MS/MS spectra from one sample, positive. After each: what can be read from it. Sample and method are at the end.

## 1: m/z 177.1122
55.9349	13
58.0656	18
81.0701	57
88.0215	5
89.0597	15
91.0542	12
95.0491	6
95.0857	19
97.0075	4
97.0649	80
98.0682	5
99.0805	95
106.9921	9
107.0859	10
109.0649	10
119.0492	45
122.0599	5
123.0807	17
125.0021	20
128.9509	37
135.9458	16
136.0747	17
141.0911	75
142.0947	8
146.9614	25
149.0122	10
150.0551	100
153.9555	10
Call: Likely formula C8H16O4 ([M+H]+, ion C8H17O4+). Observed at 59 s.
Peak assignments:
- 81.0701: C6H9+ (loss of C2H8O4)
- 89.0597: C4H9O2+ (loss of C4H8O2)
- 91.0542: C7H7+ (loss of CH10O4)
- 95.0491: C6H7O+ (loss of C2H10O3)
- 95.0857: C7H11+ (loss of CH6O4)
- 97.0649: C6H9O+ (loss of C2H8O3)
- 99.0805: C6H11O+ (loss of C2H6O3)
- 109.0649: C7H9O+ (loss of CH8O3)
- 141.0911: C8H13O2+ (loss of 2 H2O)

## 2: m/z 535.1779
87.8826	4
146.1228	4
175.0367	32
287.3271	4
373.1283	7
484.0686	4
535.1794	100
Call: Best ion formula, uncertain: C24H32NaO12+. Observed at 59 s.
Peak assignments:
- 175.0367: C8H8NaO3+
- 535.1794: precursor

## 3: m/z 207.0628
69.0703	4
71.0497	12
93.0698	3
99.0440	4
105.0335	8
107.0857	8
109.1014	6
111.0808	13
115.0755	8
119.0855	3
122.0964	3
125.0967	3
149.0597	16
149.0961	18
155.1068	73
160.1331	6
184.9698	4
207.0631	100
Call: Best ion formula, uncertain: C9H12NaO4+. Observed at 59 s.

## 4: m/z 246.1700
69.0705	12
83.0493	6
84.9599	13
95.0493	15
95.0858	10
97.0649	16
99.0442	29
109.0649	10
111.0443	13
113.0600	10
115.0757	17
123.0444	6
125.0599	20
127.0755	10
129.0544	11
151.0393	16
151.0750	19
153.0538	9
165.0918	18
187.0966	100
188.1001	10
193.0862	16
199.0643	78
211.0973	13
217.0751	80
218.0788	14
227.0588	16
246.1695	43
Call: Likely formula C12H24NO4 ([M]+, ion C12H24NO4+). Observed at 59 s.
Structure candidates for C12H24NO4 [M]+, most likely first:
- 2-(6-carboxyhexanoyloxy)ethyl-trimethylazanium, C[N+](C)(C)CCOC(=O)CCCCCC(=O)O (in silico) 0.12
- something else 0.88
Peak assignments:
- 69.0705: C5H9+
- 83.0493: C5H7O+
- 95.0493: C6H7O+
- 95.0858: C7H11+
- 97.0649: C6H9O+
- 99.0442: C5H7O2+
- 109.0649: C7H9O+
- 111.0443: C6H7O2+
- 113.0600: C6H9O2+
- 115.0757: C6H11O2+
- 123.0444: C7H7O2+
- 125.0599: C7H9O2+
- 127.0755: C7H11O2+
- 129.0544: C6H9O3+
- 151.0750: C9H11O2+ (loss of C3H13NO2)
- 165.0918: C10H13O2+ (loss of C2H11NO2)
- 187.0966: C9H15O4+ (loss of C3H9N)
- 246.1695: precursor

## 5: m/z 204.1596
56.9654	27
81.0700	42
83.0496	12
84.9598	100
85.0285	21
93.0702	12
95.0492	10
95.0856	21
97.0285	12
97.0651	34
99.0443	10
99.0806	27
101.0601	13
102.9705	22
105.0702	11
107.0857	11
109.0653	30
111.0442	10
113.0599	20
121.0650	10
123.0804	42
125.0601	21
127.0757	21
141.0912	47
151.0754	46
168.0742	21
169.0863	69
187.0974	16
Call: Likely formula C10H18O3 ([M+NH4]+, ion C10H22NO3+). Observed at 60 s.
Peak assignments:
- 81.0700: C6H9+
- 83.0496: C5H7O+
- 85.0285: C4H5O2+
- 93.0702: C7H9+
- 95.0492: C6H7O+
- 95.0856: C7H11+
- 97.0285: C5H5O2+
- 97.0651: C6H9O+
- 99.0443: C5H7O2+
- 99.0806: C6H11O+
- 101.0601: C5H9O2+
- 105.0702: C8H9+ (loss of C2H13NO3)
- 107.0857: C8H11+ (loss of C2H11NO3)
- 109.0653: C7H9O+ (loss of C3H13NO2)
- 111.0442: C6H7O2+ (loss of C4H15NO)
- 127.0757: C7H11O2+ (loss of C3H11NO)
- 141.0912: C8H13O2+ (loss of C2H9NO)

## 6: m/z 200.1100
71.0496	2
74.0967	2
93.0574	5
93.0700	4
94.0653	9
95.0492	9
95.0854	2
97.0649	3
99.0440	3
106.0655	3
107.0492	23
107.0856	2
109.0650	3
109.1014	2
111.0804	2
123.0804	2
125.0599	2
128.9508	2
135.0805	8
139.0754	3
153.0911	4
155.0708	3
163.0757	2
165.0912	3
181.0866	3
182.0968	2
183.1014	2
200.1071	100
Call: Candidate ion formulas, none certain: C10H18NOS+ (63% of fragment height). Assuming C10H18NOS+: main product ions: 135.0805 C9H11O+, 111.0804 C7H11O+, 109.1014 C8H13+, 109.0650 C7H9O+, 107.0856 C8H11+, 107.0492 C7H7O+, 106.0655 C7H8N+, 97.0649 C6H9O+, 95.0854 C7H11+, 95.0492 C6H7O+, 94.0653 C6H8N+, 93.0700 C7H9+, 74.0967 C4H12N+, 71.0496 C4H7O+. Observed at 60 s.

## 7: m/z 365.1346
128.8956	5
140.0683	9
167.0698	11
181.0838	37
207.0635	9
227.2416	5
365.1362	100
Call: Best ion formula, uncertain: C20H22NaO5+. Observed at 61 s.
Peak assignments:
- 167.0698: C9H11O3+
- 181.0838: C8H14NaO3+
- 207.0635: C9H12NaO4+
- 365.1362: precursor

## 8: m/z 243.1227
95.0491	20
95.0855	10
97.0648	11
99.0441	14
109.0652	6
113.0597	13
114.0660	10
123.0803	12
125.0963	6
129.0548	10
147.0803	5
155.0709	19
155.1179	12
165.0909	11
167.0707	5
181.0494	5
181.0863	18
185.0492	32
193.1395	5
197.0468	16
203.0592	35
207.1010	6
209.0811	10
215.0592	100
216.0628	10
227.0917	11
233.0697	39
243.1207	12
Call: Best ion formula, uncertain: C12H19O5+. This ion alone may not settle the call. Much of the strong signal is not assigned to this ion. Observed at 62 s.

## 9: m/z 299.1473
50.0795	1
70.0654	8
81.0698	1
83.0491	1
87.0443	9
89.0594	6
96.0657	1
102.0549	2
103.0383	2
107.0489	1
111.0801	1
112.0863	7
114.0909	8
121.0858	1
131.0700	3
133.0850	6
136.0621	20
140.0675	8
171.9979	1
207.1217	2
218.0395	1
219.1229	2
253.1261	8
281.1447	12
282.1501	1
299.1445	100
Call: Fragments with one fitting formula: 121.0858 C5H13O3+, 112.0863 C5H10N3+, 103.0383 C4H7O3+, 102.0549 C4H8NO2+, 89.0594 C4H9O2+, 87.0443 C4H7O2+, 81.0698 C6H9+, 70.0654 C4H8N+. Observed at 62 s.

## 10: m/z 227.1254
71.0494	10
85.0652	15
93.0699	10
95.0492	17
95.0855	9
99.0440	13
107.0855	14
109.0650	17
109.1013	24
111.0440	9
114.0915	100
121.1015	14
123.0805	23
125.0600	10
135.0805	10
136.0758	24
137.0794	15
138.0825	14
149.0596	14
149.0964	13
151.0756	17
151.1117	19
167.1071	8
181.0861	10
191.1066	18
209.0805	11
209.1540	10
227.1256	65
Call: Fragments with one fitting formula: 85.0652 C5H9O+. Observed at 63 s.

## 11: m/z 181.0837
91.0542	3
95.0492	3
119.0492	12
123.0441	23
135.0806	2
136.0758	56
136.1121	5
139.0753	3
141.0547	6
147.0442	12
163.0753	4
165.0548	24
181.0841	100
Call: Best ion formula, uncertain: C8H14NaO3+. This scan alone may not settle the call. Observed at 63 s.

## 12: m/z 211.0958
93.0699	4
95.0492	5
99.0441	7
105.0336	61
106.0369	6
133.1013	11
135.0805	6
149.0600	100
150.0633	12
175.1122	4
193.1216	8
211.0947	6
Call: Tentatively 2-(2-Hydroxyethoxy)ethyl benzoate, O=C(OCCOCCO)c1ccccc1 or a related isomer (C11H14O4, [M+H]+). Class: Benzene and substituted derivatives. Observed at 63 s.
Structure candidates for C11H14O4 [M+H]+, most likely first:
- 2-(2-Hydroxyethoxy)ethyl benzoate, O=C(OCCOCCO)c1ccccc1 0.43
- something else 0.57
Peak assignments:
- 93.0699: C7H9+
- 95.0492: C6H7O+
- 99.0441: C5H7O2+
- 105.0336: C7H5O+
- 133.1013: C10H13+ (loss of CH2O4)
- 135.0805: C9H11O+ (loss of C2H4O3)
- 149.0600: C9H9O2+ (loss of C2H6O2)
- 211.0947: precursor

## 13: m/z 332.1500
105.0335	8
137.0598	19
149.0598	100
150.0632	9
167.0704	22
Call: [M+NH4]+ of C18H18O5; best candidate, uncertain: Diethylene glycol dibenzoate, O=C(OCCOCCOC(=O)c1ccccc1)c1ccccc1. Class: Benzene and substituted derivatives. Observed at 64 s.
Structure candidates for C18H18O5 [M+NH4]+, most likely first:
- Diethylene glycol dibenzoate, O=C(OCCOCCOC(=O)c1ccccc1)c1ccccc1 0.68
- something else 0.32
Peak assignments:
- 105.0335: C7H5O+
- 137.0598: C8H9O2+
- 149.0598: C9H9O2+
- 167.0704: C9H11O3+

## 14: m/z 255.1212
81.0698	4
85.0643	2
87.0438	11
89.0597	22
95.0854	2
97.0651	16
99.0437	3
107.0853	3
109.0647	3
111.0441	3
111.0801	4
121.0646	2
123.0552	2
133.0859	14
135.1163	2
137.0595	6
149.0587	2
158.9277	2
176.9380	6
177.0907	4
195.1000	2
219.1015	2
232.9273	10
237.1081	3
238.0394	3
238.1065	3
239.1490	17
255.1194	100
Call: Best ion formula, uncertain: C11H20NaO5+. This scan alone may not settle the call. Observed at 64 s.
Peak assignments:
- 81.0698: C6H9+
- 85.0643: C5H9O+
- 87.0438: C4H7O2+
- 89.0597: C4H9O2+
- 95.0854: C7H11+
- 97.0651: C6H9O+
- 99.0437: C5H7O2+
- 107.0853: C8H11+
- 109.0647: C7H9O+
- 111.0441: C6H7O2+
- 111.0801: C7H11O+
- 121.0646: C8H9O+
- 133.0859: C6H13O3+
- 135.1163: C10H15+
- 137.0595: C8H9O2+
- 177.0907: C11H13O2+ (loss of H7NaO3)
- 195.1000: C9H16NaO3+ (loss of C2H4O2)
- 255.1194: precursor

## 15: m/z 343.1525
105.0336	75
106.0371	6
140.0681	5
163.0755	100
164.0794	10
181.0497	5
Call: [M+H]+ of C20H22O5; best candidate, uncertain: Di(propylene glycol) dibenzoate, CC(COCC(C)OC(=O)c1ccccc1)OC(=O)c1ccccc1. Class: Benzene and substituted derivatives. Observed at 64 s.
Structure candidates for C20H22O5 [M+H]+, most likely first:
- Di(propylene glycol) dibenzoate, CC(COCC(C)OC(=O)c1ccccc1)OC(=O)c1ccccc1 0.61
- 2-(2-benzoyloxypropoxy)propyl benzoate, CC(COC(=O)c1ccccc1)OCC(C)OC(=O)c1ccccc1 0.11
- 3-(3-benzoyloxypropoxy)propyl benzoate, O=C(OCCCOCCCOC(=O)c1ccccc1)c1ccccc1 0.10
- 2-(1-benzoyloxypropan-2-yloxy)propyl benzoate, CC(COC(=O)c1ccccc1)OC(C)COC(=O)c1ccccc1 0.09
- something else 0.09
Peak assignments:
- 105.0336: C7H5O+
- 163.0755: C10H11O2+
- 181.0497: C9H9O4+

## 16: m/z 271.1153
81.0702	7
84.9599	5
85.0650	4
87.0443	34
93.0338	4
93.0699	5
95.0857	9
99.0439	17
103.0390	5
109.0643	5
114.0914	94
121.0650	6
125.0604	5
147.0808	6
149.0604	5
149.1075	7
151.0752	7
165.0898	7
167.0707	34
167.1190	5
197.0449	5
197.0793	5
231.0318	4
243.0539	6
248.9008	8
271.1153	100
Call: Best ion formula, uncertain: C11H20NaO6+. This scan alone may not settle the call. Observed at 65 s.

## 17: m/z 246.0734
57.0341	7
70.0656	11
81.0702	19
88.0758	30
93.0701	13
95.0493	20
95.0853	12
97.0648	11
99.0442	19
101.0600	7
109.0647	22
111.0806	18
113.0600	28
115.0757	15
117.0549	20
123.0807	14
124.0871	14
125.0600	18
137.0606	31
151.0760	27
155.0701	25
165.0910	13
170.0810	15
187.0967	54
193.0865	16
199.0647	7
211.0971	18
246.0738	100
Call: Best ion formula, uncertain: C11H13NNaO4+. This scan alone may not settle the call. Observed at 65 s.
Peak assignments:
- 57.0341: C3H5O+
- 70.0656: C4H8N+
- 81.0702: C6H9+
- 88.0758: C4H10NO+
- 93.0701: C7H9+
- 95.0493: C6H7O+
- 95.0853: C7H11+
- 97.0648: C6H9O+
- 99.0442: C5H7O2+
- 101.0600: C5H9O2+
- 109.0647: C7H9O+
- 111.0806: C7H11O+
- 113.0600: C6H9O2+
- 115.0757: C6H11O2+
- 117.0549: C5H9O3+
- 125.0600: C7H9O2+
- 137.0606: C8H9O2+
- 151.0760: C9H11O2+ (loss of C2H2NNaO2)
- 155.0701: C8H11O3+ (loss of C3H2NNaO)
- 165.0910: C10H13O2+ (loss of CNNaO2)
- 170.0810: C8H12NO3+ (loss of C3HNaO)
- 193.0865: C11H13O3+ (loss of NNaO)
- 246.0738: precursor

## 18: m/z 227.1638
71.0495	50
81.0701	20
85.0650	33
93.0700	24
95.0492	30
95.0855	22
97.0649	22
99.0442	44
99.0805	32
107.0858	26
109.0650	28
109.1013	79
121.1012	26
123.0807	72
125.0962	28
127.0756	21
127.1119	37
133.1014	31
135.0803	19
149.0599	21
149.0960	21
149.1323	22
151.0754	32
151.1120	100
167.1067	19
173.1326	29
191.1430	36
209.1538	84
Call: Neutral losses: H2O to 209.1538, 2 H2O to 191.1430, 3 H2O to 173.1326. Fragments with one fitting formula: 149.1323 C11H17+, 121.1012 C9H13+, 109.1013 C8H13+, 107.0858 C8H11+, 95.0855 C7H11+, 93.0700 C7H9+, 81.0701 C6H9+, 71.0495 C4H7O+. Observed at 67 s.

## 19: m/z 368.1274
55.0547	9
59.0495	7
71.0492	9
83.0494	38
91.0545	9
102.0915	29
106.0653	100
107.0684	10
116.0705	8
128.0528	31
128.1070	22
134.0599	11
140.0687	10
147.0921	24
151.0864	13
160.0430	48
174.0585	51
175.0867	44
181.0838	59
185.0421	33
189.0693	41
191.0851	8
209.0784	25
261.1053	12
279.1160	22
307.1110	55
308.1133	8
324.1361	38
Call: Likely formula C16H21N3O5S ([M+H]+, ion C16H22N3O5S+). Class: Carboxylic acids and derivatives. Observed at 67 s.
Structure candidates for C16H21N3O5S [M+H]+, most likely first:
- CC1(C)SC(C(NC(=O)C(N)c2ccccc2)C(=O)O)NC1C(=O)O 0.43
- CC(C)(S)C(N=CC(NC(=O)C(N)c1ccccc1)C(=O)O)C(=O)O (in silico) 0.03
- something else 0.54
Peak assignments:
- 55.0547: C4H7+
- 59.0495: C3H7O+
- 71.0492: C4H7O+
- 83.0494: C5H7O+
- 91.0545: C7H7+
- 102.0915: C5H12NO+
- 106.0653: C7H8N+
- 116.0705: C5H10NO2+
- 128.0528: C6H10NS+
- 128.1070: C7H14NO+
- 134.0599: C8H8NO+
- 147.0921: C9H11N2+
- 151.0864: C8H11N2O+
- 160.0430: C6H10NO2S+
- 174.0585: C7H12NO2S+
- 175.0867: C10H11N2O+
- 181.0838: C8H11N3O2+•
- 185.0421: C12H9S+
- 209.0784: C9H11N3O3+•
- 261.1053: C14H17N2OS+
- 279.1160: C14H19N2O2S+ (loss of C2H3NO3)
- 307.1110: C15H19N2O3S+ (loss of CH3NO2)
- 324.1361: C15H22N3O3S+ (loss of CO2)

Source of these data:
Source: Homo sapiens
Acquired on: Q Exactive
Time: day 2
Method: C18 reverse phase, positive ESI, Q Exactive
Material: oral cavity swab
Extract: ethanol-water (9:1)
